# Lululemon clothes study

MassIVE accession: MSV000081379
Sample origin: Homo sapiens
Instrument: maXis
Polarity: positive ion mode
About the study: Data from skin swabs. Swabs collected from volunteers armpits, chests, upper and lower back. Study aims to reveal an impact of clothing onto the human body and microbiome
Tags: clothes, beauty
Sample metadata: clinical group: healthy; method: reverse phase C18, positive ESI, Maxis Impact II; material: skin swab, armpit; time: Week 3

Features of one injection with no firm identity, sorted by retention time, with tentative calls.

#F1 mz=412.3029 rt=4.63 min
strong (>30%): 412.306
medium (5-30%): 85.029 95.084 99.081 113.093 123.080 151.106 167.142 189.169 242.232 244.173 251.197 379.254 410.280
Best ion formula, uncertain: C23H42NO5+. This scan alone may not settle the call.

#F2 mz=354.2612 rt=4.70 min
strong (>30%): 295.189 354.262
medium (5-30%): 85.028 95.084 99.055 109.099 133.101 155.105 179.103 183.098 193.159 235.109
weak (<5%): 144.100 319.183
A weak lead: CAR 13:2, C20H35NO4, [M+H]+.

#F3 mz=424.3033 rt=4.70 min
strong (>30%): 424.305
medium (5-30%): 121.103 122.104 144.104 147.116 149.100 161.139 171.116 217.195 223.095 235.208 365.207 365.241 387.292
Small ions: 121.103 C9H13+.
